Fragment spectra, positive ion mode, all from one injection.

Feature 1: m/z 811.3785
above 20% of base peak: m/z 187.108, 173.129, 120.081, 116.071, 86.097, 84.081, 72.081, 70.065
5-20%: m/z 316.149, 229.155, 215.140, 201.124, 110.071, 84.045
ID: Fragments with one fitting formula: 120.081 C8H10N+, 116.071 C5H10NO2+, 110.071 C5H8N3+, 86.097 C5H12N+, 84.081 C5H10N+, 84.045 C4H6NO+, 72.081 C4H10N+, 70.065 C4H8N+. Possible markers: 120.081 (phenylalanine immonium), 86.097 (leucine or isoleucine immonium), 84.081 (lysine or pipecolate immonium). Formula: undetermined. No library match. Elutes at 162 s.

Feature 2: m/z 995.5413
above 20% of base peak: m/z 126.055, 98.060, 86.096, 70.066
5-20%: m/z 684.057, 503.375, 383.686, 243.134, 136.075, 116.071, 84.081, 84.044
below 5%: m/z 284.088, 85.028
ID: Fragments with one fitting formula: 116.071 C5H10NO2+, 86.096 C5H12N+, 84.081 C5H10N+, 84.044 C4H6NO+, 70.066 C4H8N+. Possible markers: 86.096 (leucine or isoleucine immonium), 70.066 (proline immonium). Formula: undetermined. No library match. Elutes at 162 s.

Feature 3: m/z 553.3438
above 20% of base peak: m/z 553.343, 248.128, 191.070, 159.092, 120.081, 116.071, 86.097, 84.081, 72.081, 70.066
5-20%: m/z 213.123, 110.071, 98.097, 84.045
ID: Fragments with one fitting formula: 159.092 C10H11N2+, 120.081 C8H10N+, 116.071 C5H10NO2+, 110.071 C5H8N3+, 98.097 C6H12N+, 86.097 C5H12N+, 84.081 C5H10N+, 84.045 C4H6NO+, 72.081 C4H10N+, 70.066 C4H8N+. Possible markers: 159.092 (tryptophan immonium), 120.081 (phenylalanine immonium), 86.097 (leucine or isoleucine immonium). Formula: undetermined. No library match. Elutes at 164 s.

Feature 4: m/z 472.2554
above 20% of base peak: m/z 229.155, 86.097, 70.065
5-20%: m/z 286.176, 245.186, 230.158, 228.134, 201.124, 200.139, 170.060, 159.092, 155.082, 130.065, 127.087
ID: Fragments with one fitting formula: 159.092 C10H11N2+, 130.065 C9H8N+, 86.097 C5H12N+, 70.065 C4H8N+. Possible markers: 86.097 (leucine or isoleucine immonium), 70.065 (proline immonium). Formula candidates: C24H34N5O5+ 0.35. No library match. Elutes at 165 s.

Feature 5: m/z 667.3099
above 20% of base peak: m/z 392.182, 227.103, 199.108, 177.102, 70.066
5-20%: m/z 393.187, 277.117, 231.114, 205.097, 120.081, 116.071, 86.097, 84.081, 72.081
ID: Tentative composition C33H43N6O9+. The call may need more than this one scan. Elutes at 167 s.
Peak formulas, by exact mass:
  70.066 C4H8N+
  72.081 C4H10N+
  84.081 C5H10N+
  86.097 C5H12N+
  116.071 C5H10NO2+
  120.081 C8H10N+
  177.102 C10H13N2O+
  199.108 C9H15N2O3+
  205.097 C11H13N2O2+
  231.114 C13H15N2O2+
  392.182 C19H26N3O6+

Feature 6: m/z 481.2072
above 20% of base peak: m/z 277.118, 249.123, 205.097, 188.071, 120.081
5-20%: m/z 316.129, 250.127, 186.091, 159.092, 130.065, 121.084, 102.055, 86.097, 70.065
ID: Tentatively NC(Cc1ccccc1)C(=O)NC(CCC(=O)O)C(=O)NC(Cc1c[nH]c2ccccc12)C(=O)O or a related isomer (C25H28N4O6, [M+H]+). Elutes at 167 s.
Peak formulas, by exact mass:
  70.065 C4H8N+
  86.097 C5H12N+
  102.055 C4H8NO2+
  120.081 C8H10N+
  130.065 C9H8N+
  159.092 C10H11N2+
  186.091 C12H12NO+
  188.071 C11H10NO2+
  205.097 C11H13N2O2+
  249.123 C13H17N2O3+
  277.118 C14H17N2O4+
  316.129 C16H18N3O4+
Structure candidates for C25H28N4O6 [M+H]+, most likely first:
  NC(Cc1ccccc1)C(=O)NC(CCC(=O)O)C(=O)NC(Cc1c[nH]c2ccccc12)C(=O)O (0.40)
  NC(CCC(=O)O)C(=O)NC(Cc1ccccc1)C(=O)NC(Cc1c[nH]c2ccccc12)C(=O)O (0.06)
  not listed (0.54)

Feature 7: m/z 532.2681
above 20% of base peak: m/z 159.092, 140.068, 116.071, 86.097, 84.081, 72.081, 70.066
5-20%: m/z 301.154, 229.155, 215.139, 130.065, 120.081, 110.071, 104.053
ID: Fragments with one fitting formula: 159.092 C10H11N2+, 130.065 C9H8N+, 120.081 C8H10N+, 116.071 C5H10NO2+, 110.071 C5H8N3+, 86.097 C5H12N+, 84.081 C5H10N+, 72.081 C4H10N+, 70.066 C4H8N+. Possible markers: 159.092 (tryptophan immonium), 120.081 (phenylalanine immonium), 86.097 (leucine or isoleucine immonium). Formula: undetermined. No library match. Elutes at 175 s.

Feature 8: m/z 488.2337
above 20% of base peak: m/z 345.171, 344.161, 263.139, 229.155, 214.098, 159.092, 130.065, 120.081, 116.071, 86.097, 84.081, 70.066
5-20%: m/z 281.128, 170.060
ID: Fragments with one fitting formula: 159.092 C10H11N2+, 130.065 C9H8N+, 120.081 C8H10N+, 116.071 C5H10NO2+, 86.097 C5H12N+, 84.081 C5H10N+, 70.066 C4H8N+. Possible markers: 159.092 (tryptophan immonium), 130.065 (indole methylene), 120.081 (phenylalanine immonium). Formula: undetermined. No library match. Elutes at 177 s.

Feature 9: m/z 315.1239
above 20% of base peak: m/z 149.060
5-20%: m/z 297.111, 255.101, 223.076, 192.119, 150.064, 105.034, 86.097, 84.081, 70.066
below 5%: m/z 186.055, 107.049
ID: Likely Diethylene glycol dibenzoate, O=C(OCCOCCOC(=O)c1ccccc1)c1ccccc1 or a close isomer (C18H18O5, [M+H]+). Elutes at 179 s.
Peak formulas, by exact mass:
  105.034 C7H5O+
  107.049 C7H7O+
  149.060 C9H9O2+
  223.076 C15H11O2+ (C3H8O3 lost)
  255.101 C16H15O3+ (C2H4O2 lost)
  297.111 C18H17O4+ (H2O lost)
Structure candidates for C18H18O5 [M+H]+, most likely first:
  Diethylene glycol dibenzoate, O=C(OCCOCCOC(=O)c1ccccc1)c1ccccc1 (0.49)
  not listed (0.51)

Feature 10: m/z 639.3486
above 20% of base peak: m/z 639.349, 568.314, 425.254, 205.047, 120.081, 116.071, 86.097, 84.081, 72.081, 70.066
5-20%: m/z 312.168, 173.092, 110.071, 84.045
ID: C31H48N6NaO7+; most likely C31H48N6O7 as [M+Na]+. No structure assigned. Likely class: Polypeptides. This ion alone may not settle the call. Elutes at 182 s.
Peak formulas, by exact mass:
  70.066 C4H8N+
  72.081 C4H10N+
  84.045 C4H6NO+
  84.081 C5H10N+
  86.097 C5H12N+
  110.071 C5H8N3+
  116.071 C5H10NO2+
  120.081 C8H10N+
  173.092 C7H13N2O3+
  639.349 C31H48N6NaO7+ (precursor)

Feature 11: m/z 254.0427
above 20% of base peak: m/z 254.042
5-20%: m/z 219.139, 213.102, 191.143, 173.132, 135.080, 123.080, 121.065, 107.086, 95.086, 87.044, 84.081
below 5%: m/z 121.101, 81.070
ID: Fragments with one fitting formula: 87.044 C4H7O2+, 84.081 C5H10N+. Possible markers: 84.081 (lysine or pipecolate immonium). Formula: undetermined. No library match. Elutes at 184 s.

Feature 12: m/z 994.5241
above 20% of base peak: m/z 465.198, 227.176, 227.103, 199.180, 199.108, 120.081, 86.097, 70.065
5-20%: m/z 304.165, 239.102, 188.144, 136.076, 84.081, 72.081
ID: Fragments with one fitting formula: 136.076 C8H10NO+, 120.081 C8H10N+, 86.097 C5H12N+, 84.081 C5H10N+, 72.081 C4H10N+, 70.065 C4H8N+. Possible markers: 120.081 (phenylalanine immonium), 86.097 (leucine or isoleucine immonium), 70.065 (proline immonium). Formula: undetermined. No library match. Elutes at 185 s.

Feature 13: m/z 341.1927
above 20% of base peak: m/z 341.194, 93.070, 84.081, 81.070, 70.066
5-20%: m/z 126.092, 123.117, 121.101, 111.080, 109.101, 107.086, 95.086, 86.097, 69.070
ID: Fragments with one fitting formula: 126.092 C7H12NO+, 123.117 C9H15+, 121.101 C9H13+, 109.101 C8H13+, 107.086 C8H11+, 95.086 C7H11+, 93.070 C7H9+, 86.097 C5H12N+, 84.081 C5H10N+, 81.070 C6H9+, 70.066 C4H8N+, 69.070 C5H9+. Possible markers: 86.097 (leucine or isoleucine immonium), 84.081 (lysine or pipecolate immonium), 70.066 (proline immonium). Formula: undetermined. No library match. Elutes at 193 s.

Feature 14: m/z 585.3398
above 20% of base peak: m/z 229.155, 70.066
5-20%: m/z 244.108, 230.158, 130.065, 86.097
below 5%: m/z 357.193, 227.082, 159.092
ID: Fragments with one fitting formula: 130.065 C9H8N+, 86.097 C5H12N+, 70.066 C4H8N+. Possible markers: 70.066 (proline immonium). Formula: undetermined. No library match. Elutes at 197 s.

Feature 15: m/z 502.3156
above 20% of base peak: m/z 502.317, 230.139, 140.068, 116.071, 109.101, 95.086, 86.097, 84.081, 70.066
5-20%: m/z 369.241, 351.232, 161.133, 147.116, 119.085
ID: Tentative composition C29H44NO6+. A better scan would help confirm this. Elutes at 198 s.
Peak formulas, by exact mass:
  70.066 C4H8N+
  84.081 C5H10N+
  86.097 C5H12N+
  95.086 C7H11+
  109.101 C8H13+
  116.071 C5H10NO2+
  119.085 C9H11+
  147.116 C11H15+
  161.133 C12H17+
  230.139 C11H20NO4+
  351.232 C24H31O2+
  369.241 C24H33O3+
  502.317 C29H44NO6+ (precursor)

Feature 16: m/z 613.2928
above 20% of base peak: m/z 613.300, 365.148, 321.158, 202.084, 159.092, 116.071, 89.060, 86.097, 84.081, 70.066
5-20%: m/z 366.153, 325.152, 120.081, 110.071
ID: Fragments with one fitting formula: 159.092 C10H11N2+, 120.081 C8H10N+, 116.071 C5H10NO2+, 89.060 C4H9O2+, 86.097 C5H12N+, 84.081 C5H10N+, 70.066 C4H8N+. Possible markers: 159.092 (tryptophan immonium), 89.060 (polyethylene glycol unit), 84.081 (lysine or pipecolate immonium). Formula: undetermined. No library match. Elutes at 198 s.

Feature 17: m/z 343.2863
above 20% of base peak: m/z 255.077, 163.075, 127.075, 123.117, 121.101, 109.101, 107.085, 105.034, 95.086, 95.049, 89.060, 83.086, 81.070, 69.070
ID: Fragments with one fitting formula: 123.117 C9H15+, 121.101 C9H13+, 109.101 C8H13+, 107.085 C8H11+, 95.086 C7H11+, 89.060 C4H9O2+, 83.086 C6H11+, 81.070 C6H9+, 69.070 C5H9+. Possible markers: 89.060 (polyethylene glycol unit). Formula: undetermined. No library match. Elutes at 202 s.

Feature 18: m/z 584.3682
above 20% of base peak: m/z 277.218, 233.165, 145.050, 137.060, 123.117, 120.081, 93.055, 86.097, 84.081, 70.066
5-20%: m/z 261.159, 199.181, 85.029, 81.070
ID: Fragments with one fitting formula: 123.117 C9H15+, 120.081 C8H10N+, 93.055 C3H9O3+, 86.097 C5H12N+, 85.029 C4H5O2+, 84.081 C5H10N+, 81.070 C6H9+, 70.066 C4H8N+. Possible markers: 120.081 (phenylalanine immonium), 86.097 (leucine or isoleucine immonium), 84.081 (lysine or pipecolate immonium). Formula: undetermined. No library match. Elutes at 205 s.

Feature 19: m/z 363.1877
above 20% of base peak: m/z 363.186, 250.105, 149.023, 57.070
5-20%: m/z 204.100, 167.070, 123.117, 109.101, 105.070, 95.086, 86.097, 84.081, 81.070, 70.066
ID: Fragments with one fitting formula: 123.117 C9H15+, 109.101 C8H13+, 105.070 C8H9+, 95.086 C7H11+, 86.097 C5H12N+, 84.081 C5H10N+, 81.070 C6H9+, 70.066 C4H8N+, 57.070 C4H9+. Possible markers: 86.097 (leucine or isoleucine immonium), 70.066 (proline immonium). Formula: undetermined. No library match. Elutes at 211 s.

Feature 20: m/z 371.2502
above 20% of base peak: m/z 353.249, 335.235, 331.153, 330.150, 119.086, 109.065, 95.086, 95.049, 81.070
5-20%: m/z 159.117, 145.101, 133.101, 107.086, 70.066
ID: Fragments with one fitting formula: 159.117 C12H15+, 145.101 C11H13+, 133.101 C10H13+, 119.086 C9H11+, 109.065 C7H9O+, 107.086 C8H11+, 95.086 C7H11+, 81.070 C6H9+, 70.066 C4H8N+. Possible markers: 70.066 (proline immonium). Formula: undetermined. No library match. Elutes at 216 s.

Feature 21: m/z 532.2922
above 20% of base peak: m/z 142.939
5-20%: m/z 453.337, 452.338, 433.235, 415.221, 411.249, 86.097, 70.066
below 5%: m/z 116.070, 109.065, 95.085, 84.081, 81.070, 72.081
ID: Losses from the precursor: SO3 to 452.338. Fragments with one fitting formula: 86.097 C5H12N+, 70.066 C4H8N+. Possible markers: 70.066 (proline immonium). Formula: undetermined. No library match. Elutes at 220 s.

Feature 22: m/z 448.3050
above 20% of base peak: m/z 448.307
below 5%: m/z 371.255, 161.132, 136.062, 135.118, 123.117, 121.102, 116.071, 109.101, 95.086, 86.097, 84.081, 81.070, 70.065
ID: Tentative composition C26H42NO5+. Elutes at 227 s.
Peak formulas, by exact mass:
  70.065 C4H8N+
  81.070 C6H9+
  84.081 C5H10N+
  86.097 C5H12N+
  95.086 C7H11+
  109.101 C8H13+
  116.071 C5H10NO2+
  121.102 C9H13+
  123.117 C9H15+
  135.118 C10H15+
  161.132 C12H17+
  448.307 C26H42NO5+ (precursor)

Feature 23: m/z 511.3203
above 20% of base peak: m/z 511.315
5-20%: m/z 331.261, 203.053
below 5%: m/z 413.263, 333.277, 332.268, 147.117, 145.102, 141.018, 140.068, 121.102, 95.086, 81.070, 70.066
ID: Fragments with one fitting formula: 147.117 C11H15+, 145.102 C11H13+, 121.102 C9H13+, 95.086 C7H11+, 81.070 C6H9+, 70.066 C4H8N+. Possible markers: 70.066 (proline immonium). Formula: undetermined. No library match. Elutes at 240 s.

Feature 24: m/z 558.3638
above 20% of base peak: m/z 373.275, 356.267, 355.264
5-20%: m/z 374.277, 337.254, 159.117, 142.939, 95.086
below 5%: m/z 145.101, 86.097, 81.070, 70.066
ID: Tentative composition C29H52NO9+. Much of the strong signal is not assigned to this ion. Elutes at 242 s.

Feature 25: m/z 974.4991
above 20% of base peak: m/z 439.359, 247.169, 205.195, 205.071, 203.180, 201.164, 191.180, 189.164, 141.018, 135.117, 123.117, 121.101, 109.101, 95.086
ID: Likely Betavulgaroside III, CC1(C)CCC2(C(=O)OC3OC(CO)C(O)C(O)C3O)CCC3(C)C(=CCC4C5(C)CCC(OC6OC(C(=O)O)C(O)C(OC(OCC(=O)O)C(O)C(=O)O)C6O)C(C)(C)C5CCC43C)C2C1 or a close isomer (C47H72O20, [M+NH4]+). Elutes at 244 s.
Peak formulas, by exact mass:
  95.086 C7H11+
  109.101 C8H13+
  121.101 C9H13+
  123.117 C9H15+
  135.117 C10H15+
  141.018 C6H5O4+
  189.164 C14H21+
  191.180 C14H23+
  201.164 C15H21+
  203.180 C15H23+
  205.071 C8H13O6+
  205.195 C15H25+
  247.169 C16H23O2+
  439.359 C30H47O2+
Structure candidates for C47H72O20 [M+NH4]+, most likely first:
  Betavulgaroside III, CC1(C)CCC2(C(=O)OC3OC(CO)C(O)C(O)C3O)CCC3(C)C(=CCC4C5(C)CCC(OC6OC(C(=O)O)C(O)C(OC(OCC(=O)O)C(O)C(=O)O)C6O)C(C)(C)C5CCC43C)C2C1 (0.19)
  not listed (0.81)

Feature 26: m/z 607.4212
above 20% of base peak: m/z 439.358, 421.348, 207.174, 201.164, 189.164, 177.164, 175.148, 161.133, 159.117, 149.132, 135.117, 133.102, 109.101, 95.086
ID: Fragments with one fitting formula: 161.133 C12H17+, 159.117 C12H15+, 149.132 C11H17+, 135.117 C10H15+, 133.102 C10H13+, 109.101 C8H13+, 95.086 C7H11+. Formula: undetermined. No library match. Elutes at 251 s.

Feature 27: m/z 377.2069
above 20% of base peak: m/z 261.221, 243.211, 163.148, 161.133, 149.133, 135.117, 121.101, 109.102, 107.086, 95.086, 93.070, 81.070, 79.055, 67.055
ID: Formula candidates: C20H29N2O5+ 0.74. The first would be C20H28N2O5 as [M+H]+. If C20H29N2O5+: fragments: 261.221 C18H29O+, 243.211 C18H27+, 163.148 C12H19+, 161.133 C12H17+, 149.133 C11H17+, 135.117 C10H15+, 121.101 C9H13+, 109.102 C8H13+, 107.086 C8H11+, 95.086 C7H11+, 93.070 C7H9+, 81.070 C6H9+, 79.055 C6H7+, 67.055 C5H7+. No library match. Elutes at 255 s.

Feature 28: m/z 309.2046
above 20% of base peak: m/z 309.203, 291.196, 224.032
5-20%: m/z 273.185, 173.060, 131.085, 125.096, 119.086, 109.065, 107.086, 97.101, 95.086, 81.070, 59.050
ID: Fragments with one fitting formula: 131.085 C10H11+, 119.086 C9H11+, 107.086 C8H11+, 97.101 C7H13+, 95.086 C7H11+, 81.070 C6H9+, 59.050 C3H7O+. Formula: undetermined. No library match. Elutes at 255 s.

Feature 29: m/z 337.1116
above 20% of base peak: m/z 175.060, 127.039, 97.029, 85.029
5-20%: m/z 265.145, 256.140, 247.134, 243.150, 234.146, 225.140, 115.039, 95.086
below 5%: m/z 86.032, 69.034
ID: Fragments with one fitting formula: 115.039 C5H7O3+, 95.086 C7H11+, 85.029 C4H5O2+. Formula: undetermined. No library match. Elutes at 263 s.

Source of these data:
Organism: Mus musculus
MS platform: QExactive
Sample metadata: time: 2 weeks; material: feces; strain: DBA/2J
Project: Mouse Paroxetine administration
Accession: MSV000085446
